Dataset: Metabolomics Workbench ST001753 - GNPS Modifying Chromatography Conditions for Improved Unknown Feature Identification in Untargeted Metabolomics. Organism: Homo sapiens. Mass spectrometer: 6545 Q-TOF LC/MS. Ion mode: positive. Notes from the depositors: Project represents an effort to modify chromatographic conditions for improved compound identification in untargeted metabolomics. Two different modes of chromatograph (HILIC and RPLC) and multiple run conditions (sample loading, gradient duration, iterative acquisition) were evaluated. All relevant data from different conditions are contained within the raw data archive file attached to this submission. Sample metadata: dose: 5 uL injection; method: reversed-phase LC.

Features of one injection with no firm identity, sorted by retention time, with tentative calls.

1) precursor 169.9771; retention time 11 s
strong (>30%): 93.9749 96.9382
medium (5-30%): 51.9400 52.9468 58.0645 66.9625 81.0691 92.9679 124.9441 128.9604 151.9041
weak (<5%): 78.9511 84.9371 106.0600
Likely inorganic or metal-containing ion.

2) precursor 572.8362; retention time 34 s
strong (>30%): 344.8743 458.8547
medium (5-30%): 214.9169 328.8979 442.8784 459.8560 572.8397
Likely inorganic or metal-containing ion.

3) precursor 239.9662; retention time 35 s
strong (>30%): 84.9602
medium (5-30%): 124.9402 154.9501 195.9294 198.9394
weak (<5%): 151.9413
Likely inorganic or metal-containing ion.

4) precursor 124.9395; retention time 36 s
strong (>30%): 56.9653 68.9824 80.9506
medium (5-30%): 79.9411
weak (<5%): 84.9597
Likely inorganic or metal-containing ion.

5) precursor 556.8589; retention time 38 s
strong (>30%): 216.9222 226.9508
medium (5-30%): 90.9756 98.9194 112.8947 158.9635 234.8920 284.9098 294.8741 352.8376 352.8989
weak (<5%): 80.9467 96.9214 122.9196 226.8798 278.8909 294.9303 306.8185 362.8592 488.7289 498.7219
Tentative formulas, best first: C10H13BrCl2KN2O13+ 0.60. If right, neutral C10H13BrCl2N2O13, [M+K]+. Under C10H13BrCl2KN2O13+: peaks explained: 306.8185 C3H3BrCl2KO5+, 216.9222 C6H4Cl2KO2+.

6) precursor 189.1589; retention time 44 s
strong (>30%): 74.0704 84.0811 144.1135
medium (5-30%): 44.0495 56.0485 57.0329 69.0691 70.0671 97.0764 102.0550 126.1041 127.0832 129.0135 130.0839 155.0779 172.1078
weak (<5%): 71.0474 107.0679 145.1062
Ion formula probably C9H21N2O2+. This spectrum alone may not be enough to confirm it.
Fragment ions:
m/z 102.0550 C4H8NO2+ (C5H13N lost)
m/z 97.0764 C5H9N2+ (C4H12O2 lost)
m/z 84.0811 C5H10N+
m/z 69.0691 C5H9+
m/z 57.0329 C3H5O+
m/z 56.0485 C3H6N+
m/z 44.0495 C2H6N+

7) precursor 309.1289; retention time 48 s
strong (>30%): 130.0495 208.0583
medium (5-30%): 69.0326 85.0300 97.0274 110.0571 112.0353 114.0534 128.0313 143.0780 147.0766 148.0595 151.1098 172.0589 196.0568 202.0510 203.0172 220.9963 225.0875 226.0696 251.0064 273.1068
Ion formula probably C11H21N2O8+.
Chance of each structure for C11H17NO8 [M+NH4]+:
Sarmentosin epoxide, N#CC1(CO)OC1COC1OC(CO)C(O)C(O)C1O: 29%
not listed: 71%
Fragment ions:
m/z 273.1068 C11H17N2O6+ (2 H2O lost)
m/z 226.0696 C10H12NO5+ (CH9NO3 lost)
m/z 225.0875 C10H13N2O4+ (CH8O4 lost)
m/z 172.0589 C7H10NO4+
m/z 148.0595 C5H10NO4+
m/z 147.0766 C5H11N2O3+
m/z 130.0495 C5H8NO3+
m/z 97.0274 C5H5O2+
m/z 69.0326 C4H5O+

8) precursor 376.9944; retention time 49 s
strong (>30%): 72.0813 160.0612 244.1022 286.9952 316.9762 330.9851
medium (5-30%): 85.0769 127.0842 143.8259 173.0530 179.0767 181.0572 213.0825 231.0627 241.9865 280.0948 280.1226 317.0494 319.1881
Small ions: 85.0769 C4H9N2+, 72.0813 C4H10N+.

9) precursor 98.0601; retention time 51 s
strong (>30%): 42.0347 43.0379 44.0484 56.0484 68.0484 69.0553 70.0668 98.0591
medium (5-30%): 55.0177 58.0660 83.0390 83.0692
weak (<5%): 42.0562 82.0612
C5H8NO+; most likely C5H7NO as [M+H]+. No structure assigned.
Chance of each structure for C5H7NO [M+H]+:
3,5-dimethyl-1,2-oxazole, Cc1cc(C)on1: 14%
not listed: 86%
Fragment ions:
m/z 98.0591 C5H8NO+ precursor
m/z 68.0484 C4H6N+ (CH2O lost)
m/z 56.0484 C3H6N+ (C2H2O lost)
m/z 55.0177 C3H3O+ (C2H5N lost)
m/z 44.0484 C2H6N+ (C3H2O lost)
m/z 42.0347 C2H4N+ (C3H4O lost)

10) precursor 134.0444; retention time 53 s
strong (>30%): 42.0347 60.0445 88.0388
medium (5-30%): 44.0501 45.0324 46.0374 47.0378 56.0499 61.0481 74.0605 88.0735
[M+H]+ of C4H7NO4, probably Iminodiacetic acid, O=C(O)CNCC(=O)O. Likely class: Carboxylic acids and derivatives.
Chance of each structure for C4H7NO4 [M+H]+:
Iminodiacetic acid, O=C(O)CNCC(=O)O: 73%
not listed: 27%
Fragment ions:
m/z 88.0388 C3H6NO2+ (CH2O2 lost)
m/z 60.0445 C2H6NO+ (C2H2O3 lost)
m/z 56.0499 C3H6N+ (CH2O4 lost)
m/z 45.0324 C2H5O+ (C2H3NO3 lost)
m/z 44.0501 C2H6N+ (C2H2O4 lost)
m/z 42.0347 C2H4N+ (C2H4O4 lost)

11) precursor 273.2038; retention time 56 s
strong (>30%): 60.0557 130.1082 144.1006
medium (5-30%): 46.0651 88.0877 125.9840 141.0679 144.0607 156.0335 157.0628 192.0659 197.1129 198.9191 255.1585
Small ions: 88.0877 C3H10N3+, 46.0651 C2H8N+.

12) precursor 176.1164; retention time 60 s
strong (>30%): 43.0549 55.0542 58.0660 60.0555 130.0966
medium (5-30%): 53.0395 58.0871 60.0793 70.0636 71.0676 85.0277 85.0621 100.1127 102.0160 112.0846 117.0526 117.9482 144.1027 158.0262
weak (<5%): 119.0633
Small ions: 144.1027 C7H14NO2+, 100.1127 C6H14N+, 58.0660 C3H8N+, 55.0542 C4H7+, 53.0395 C4H5+, 43.0549 C3H7+.

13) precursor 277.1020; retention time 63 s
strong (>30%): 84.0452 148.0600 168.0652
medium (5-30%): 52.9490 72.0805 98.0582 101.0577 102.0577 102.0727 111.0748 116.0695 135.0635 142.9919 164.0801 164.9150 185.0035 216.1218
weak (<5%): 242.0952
Tentatively .gamma.-Glutamyl-L-glutamic Acid, NC(CCC(=O)NC(CCC(=O)O)C(=O)O)C(=O)O (C10H16N2O7, [M+H]+). Likely class: Carboxylic acids and derivatives.
Chance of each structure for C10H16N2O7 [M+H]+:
.gamma.-Glutamyl-L-glutamic Acid, NC(CCC(=O)NC(CCC(=O)O)C(=O)O)C(=O)O: 56%
Glu-glu, NC(CCC(=O)O)C(=O)NC(CCC(=O)O)C(=O)O: 21%
not listed: 23%
Fragment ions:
m/z 168.0652 C8H10NO3+
m/z 148.0600 C5H10NO4+
m/z 116.0695 C5H10NO2+
m/z 84.0452 C4H6NO+
m/z 72.0805 C4H10N+

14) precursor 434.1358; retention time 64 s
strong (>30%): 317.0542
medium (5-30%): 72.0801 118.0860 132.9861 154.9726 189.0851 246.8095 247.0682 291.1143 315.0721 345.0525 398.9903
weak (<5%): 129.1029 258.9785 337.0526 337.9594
Small ions: 118.0860 C5H12NO2+, 72.0801 C4H10N+.

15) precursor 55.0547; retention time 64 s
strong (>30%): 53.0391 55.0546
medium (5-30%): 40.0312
Composition C4H7+; not identified further. This ion alone may not settle the call.
